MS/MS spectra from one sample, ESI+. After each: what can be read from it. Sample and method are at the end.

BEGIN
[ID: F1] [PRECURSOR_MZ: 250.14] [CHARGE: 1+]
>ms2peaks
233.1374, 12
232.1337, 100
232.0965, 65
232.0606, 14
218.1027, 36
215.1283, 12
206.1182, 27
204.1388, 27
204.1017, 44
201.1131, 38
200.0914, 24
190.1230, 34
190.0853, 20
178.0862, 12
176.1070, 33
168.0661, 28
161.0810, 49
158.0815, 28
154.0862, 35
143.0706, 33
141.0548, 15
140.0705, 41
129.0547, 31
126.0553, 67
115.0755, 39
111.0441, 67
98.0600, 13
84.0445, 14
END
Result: By mass alone: 161.0810 C7H13O4+, 158.0815 C7H12NO3+, 154.0862 C8H12NO2+, 143.0706 C7H11O3+, 141.0548 C7H9O3+, 140.0705 C7H10NO2+, 129.0547 C6H9O3+, 126.0553 C6H8NO2+, 115.0755 C6H11O2+, 111.0441 C6H7O2+, 98.0600 C5H8NO+, 84.0445 C4H6NO+. No formula scored well. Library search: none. Retention time: 1.6 min.

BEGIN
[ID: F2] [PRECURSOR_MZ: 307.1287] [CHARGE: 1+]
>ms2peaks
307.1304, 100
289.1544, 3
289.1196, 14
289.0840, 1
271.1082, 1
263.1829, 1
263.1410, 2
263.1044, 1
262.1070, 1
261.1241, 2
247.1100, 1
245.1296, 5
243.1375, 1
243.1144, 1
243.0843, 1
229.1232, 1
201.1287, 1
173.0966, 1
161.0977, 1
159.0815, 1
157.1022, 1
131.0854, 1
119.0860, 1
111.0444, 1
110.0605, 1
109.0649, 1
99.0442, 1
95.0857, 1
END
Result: By mass alone: 131.0854 C10H11+, 119.0860 C9H11+, 111.0444 C6H7O2+, 110.0605 C6H8NO+, 109.0649 C7H9O+, 99.0442 C5H7O2+, 95.0857 C7H11+. No formula scored well. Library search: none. Retention time: 1.6 min.

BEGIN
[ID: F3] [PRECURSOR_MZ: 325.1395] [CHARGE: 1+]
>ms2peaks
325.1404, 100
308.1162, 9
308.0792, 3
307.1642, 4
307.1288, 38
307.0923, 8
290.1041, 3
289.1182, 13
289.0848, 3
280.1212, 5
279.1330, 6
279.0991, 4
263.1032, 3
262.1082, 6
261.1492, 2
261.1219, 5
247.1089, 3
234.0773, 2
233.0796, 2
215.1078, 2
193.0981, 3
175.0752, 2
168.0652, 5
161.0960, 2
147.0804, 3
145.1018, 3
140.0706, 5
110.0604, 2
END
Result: By mass alone: 140.0706 C7H10NO2+, 110.0604 C6H8NO+. No formula scored well. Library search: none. Retention time: 1.6 min.

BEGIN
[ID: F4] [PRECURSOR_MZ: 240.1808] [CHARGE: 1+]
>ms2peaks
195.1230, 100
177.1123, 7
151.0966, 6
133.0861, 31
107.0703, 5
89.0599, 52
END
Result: By mass alone: 151.0966 C6H15O4+, 107.0703 C4H11O3+. No formula scored well. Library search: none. Retention time: 1.7 min.

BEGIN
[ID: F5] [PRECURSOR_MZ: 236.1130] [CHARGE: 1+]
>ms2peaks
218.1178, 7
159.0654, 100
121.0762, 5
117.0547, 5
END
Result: By mass alone: 159.0654 C7H11O4+, 117.0547 C5H9O3+. No formula scored well. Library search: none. Retention time: 1.7 min.

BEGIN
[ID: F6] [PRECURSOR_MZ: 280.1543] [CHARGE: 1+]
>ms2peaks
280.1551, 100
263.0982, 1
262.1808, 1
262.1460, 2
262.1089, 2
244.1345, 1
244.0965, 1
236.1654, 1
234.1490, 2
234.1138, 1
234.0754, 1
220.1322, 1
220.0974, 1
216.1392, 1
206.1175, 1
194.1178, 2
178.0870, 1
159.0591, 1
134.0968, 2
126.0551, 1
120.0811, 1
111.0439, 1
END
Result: By mass alone: 134.0968 C9H12N+, 126.0551 C6H8NO2+, 120.0811 C8H10N+, 111.0439 C6H7O2+. Commonly read as 120.0811 (phenylalanine immonium), though other structures fit. No formula scored well. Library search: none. Retention time: 1.7 min.

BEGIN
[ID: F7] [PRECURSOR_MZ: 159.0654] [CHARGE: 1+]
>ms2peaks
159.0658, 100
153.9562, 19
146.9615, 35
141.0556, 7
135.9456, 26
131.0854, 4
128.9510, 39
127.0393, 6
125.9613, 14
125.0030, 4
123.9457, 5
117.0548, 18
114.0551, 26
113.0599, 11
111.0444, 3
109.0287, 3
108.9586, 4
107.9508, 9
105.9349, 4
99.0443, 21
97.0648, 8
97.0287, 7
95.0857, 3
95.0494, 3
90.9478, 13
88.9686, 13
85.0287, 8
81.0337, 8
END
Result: By mass alone: 127.0393 C6H7O3+, 117.0548 C5H9O3+, 114.0551 C5H8NO2+, 113.0599 C6H9O2+, 111.0444 C6H7O2+, 99.0443 C5H7O2+, 97.0648 C6H9O+, 97.0287 C5H5O2+, 95.0494 C6H7O+, 85.0287 C4H5O2+, 81.0337 C5H5O+. No formula scored well. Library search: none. Retention time: 1.7 min.

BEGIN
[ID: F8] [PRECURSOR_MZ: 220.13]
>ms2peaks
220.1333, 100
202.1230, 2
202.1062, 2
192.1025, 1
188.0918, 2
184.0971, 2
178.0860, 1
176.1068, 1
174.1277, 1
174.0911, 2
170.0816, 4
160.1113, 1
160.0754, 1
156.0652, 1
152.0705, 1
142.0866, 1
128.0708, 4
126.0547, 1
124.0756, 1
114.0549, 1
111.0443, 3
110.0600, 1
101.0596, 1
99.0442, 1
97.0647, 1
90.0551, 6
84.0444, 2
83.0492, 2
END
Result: By mass alone: 142.0866 C7H12NO2+, 128.0708 C6H10NO2+, 126.0547 C6H8NO2+, 124.0756 C7H10NO+, 114.0549 C5H8NO2+, 111.0443 C6H7O2+, 110.0600 C6H8NO+, 101.0596 C5H9O2+, 99.0442 C5H7O2+, 97.0647 C6H9O+, 90.0551 C3H8NO2+, 84.0444 C4H6NO+, 83.0492 C5H7O+. Commonly read as 84.0444 (glutamate or glutamine fragment), though other structures fit. No formula scored well. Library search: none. Retention time: 1.7 min.

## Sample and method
Source given for the study: environmental samples
Mass spectrometer: Q Exactive
Study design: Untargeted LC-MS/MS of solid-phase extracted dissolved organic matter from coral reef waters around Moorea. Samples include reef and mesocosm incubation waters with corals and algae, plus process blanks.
Extract: solid-phase extraction (PPL)
Material: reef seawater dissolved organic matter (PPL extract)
Setting: coral reef, Moorea
Data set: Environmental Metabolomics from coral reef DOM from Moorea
